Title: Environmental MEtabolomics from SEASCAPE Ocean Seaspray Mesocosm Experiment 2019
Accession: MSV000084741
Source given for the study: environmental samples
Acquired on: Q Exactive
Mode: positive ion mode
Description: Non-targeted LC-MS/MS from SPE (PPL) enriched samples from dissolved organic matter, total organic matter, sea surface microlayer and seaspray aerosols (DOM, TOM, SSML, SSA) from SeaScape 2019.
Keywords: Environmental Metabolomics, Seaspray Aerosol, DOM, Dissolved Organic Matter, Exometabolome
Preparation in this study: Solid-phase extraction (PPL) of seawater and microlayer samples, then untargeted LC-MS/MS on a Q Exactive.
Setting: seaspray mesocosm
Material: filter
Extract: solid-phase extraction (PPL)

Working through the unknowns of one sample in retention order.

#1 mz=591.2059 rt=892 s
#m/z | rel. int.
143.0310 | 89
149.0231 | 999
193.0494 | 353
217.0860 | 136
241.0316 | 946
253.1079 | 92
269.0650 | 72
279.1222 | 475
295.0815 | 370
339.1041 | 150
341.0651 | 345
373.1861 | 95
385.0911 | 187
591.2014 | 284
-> Ion C29H35O13+, likely [M+H]+ of C29H34O13; structure open. Another ion of the same compound would help confirm this. Estimated probability 0.77.
Annotated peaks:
149.0231 C8H5O3+
193.0494 C10H9O4+
217.0860 C13H13O3+
269.0650 C12H13O7+
279.1222 C15H19O5+
295.0815 C14H15O7+
341.0651 C18H13O7+
373.1861 C18H29O8+
385.0911 C20H17O8+
591.2014 precursor

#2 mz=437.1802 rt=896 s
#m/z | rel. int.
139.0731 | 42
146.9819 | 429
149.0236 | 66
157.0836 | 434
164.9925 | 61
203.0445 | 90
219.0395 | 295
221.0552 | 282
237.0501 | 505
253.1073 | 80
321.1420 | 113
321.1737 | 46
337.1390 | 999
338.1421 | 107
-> Tentative composition C22H29O9+. A better scan would help confirm this. Much of the strong signal is not assigned to this ion.

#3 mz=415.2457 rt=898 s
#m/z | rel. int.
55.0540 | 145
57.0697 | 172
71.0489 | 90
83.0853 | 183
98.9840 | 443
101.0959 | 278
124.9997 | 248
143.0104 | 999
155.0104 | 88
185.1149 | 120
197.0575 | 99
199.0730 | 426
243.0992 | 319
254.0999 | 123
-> Ion C18H40O8P+, likely [M+H]+ of C18H39O8P; structure open. Class: Organic phosphoric acids and derivatives. Estimated probability 0.99.
Annotated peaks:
55.0540 C4H7+
57.0697 C4H9+
71.0489 C4H7O+
83.0853 C6H11+
98.9840 H4O4P+
101.0959 C6H13O+
124.9997 C2H6O4P+
143.0104 C2H8O5P+
155.0104 C3H8O5P+
197.0575 C6H14O5P+
199.0730 C6H16O5P+
243.0992 C8H20O6P+
Candidates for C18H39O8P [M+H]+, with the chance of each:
30% bis(2-butoxyethyl) 2-(3-hydroxybutoxy)ethyl phosphate, CCCCOCCOP(=O)(OCCOCCCC)OCCOCCC(C)O
6% bis(2-butoxyethyl) 2-(2-hydroxybutoxy)ethyl phosphate, CCCCOCCOP(=O)(OCCOCCCC)OCCOCC(O)CC (in silico)
5% bis(2-butoxyethyl) 2-(4-hydroxybutoxy)ethyl phosphate, CCCCOCCOP(=O)(OCCOCCCC)OCCOCCCCO
5% bis(2-butoxyethyl) 2-(1-hydroxybutoxy)ethyl phosphate, CCCCOCCOP(=O)(OCCOCCCC)OCCOC(O)CCC
54% other

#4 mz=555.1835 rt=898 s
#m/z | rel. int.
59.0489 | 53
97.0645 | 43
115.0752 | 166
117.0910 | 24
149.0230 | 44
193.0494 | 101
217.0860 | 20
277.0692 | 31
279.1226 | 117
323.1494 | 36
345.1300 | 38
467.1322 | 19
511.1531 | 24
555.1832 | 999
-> Tentative composition C27H32NaO11+. Estimated probability 0.61.
Annotated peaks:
59.0489 C3H7O+
97.0645 C6H9O+
115.0752 C6H11O2+
117.0910 C6H13O2+
149.0230 C8H5O3+
193.0494 C10H9O4+
217.0860 C13H13O3+
277.0692 C14H13O6+
279.1226 C15H19O5+
323.1494 C17H23O6+
345.1300 C17H22NaO6+
467.1322 C25H23O9+
555.1832 precursor

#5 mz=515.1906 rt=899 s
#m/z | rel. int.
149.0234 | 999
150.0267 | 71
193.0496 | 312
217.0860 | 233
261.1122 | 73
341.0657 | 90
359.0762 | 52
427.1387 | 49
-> Tentative composition C27H31O10+. Estimated probability 0.57.
Annotated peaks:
149.0234 C8H5O3+
193.0496 C10H9O4+
217.0860 C13H13O3+
261.1122 C15H17O4+
341.0657 C18H13O7+
359.0762 C18H15O8+
427.1387 C23H23O8+

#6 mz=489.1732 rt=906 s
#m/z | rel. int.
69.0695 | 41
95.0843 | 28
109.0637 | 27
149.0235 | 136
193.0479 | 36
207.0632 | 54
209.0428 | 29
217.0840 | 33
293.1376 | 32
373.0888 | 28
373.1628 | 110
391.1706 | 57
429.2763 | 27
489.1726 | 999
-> Tentative composition C23H30NaO10+. Estimated probability 0.61.
Annotated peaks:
69.0695 C5H9+
109.0637 C7H9O+
149.0235 C8H5O3+
207.0632 C9H12NaO4+
217.0840 C11H14NaO3+
293.1376 C16H21O5+
373.0888 C17H18NaO8+
373.1628 C21H25O6+
489.1726 precursor

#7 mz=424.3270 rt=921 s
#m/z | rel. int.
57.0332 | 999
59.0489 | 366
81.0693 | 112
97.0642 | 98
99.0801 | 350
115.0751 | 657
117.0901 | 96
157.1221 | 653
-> Tentatively C=CCOCC(C)OCC(C)OCC(C)OCC(C)OCC(C)OCC(C)O (C21H42O7, [M+NH4]+). Class: Organooxygen compounds. Estimated probability 0.62.
Annotated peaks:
57.0332 C3H5O+
59.0489 C3H7O+
81.0693 C6H9+
97.0642 C6H9O+
99.0801 C6H11O+
115.0751 C6H11O2+
117.0901 C6H13O2+
157.1221 C9H17O2+
Candidates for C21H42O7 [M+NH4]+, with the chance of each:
62% C=CCOCC(C)OCC(C)OCC(C)OCC(C)OCC(C)OCC(C)O
3% C=CCOC(C)COC(C)COC(C)COC(C)COC(C)COC(C)CO (in silico)
35% other

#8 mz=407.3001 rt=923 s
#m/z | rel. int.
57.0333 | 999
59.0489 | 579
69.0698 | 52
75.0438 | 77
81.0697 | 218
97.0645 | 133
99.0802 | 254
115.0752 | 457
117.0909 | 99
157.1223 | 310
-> Tentatively C=CCOCC(C)OCC(C)OCC(C)OCC(C)OCC(C)OCC(C)O (C21H42O7, [M+H]+). Class: Organooxygen compounds. Estimated probability 0.55.
Annotated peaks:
57.0333 C3H5O+
59.0489 C3H7O+
69.0698 C5H9+
75.0438 C3H7O2+
81.0697 C6H9+
97.0645 C6H9O+
99.0802 C6H11O+
115.0752 C6H11O2+
117.0909 C6H13O2+
157.1223 C9H17O2+
Candidates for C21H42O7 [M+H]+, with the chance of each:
55% C=CCOCC(C)OCC(C)OCC(C)OCC(C)OCC(C)OCC(C)O
45% other
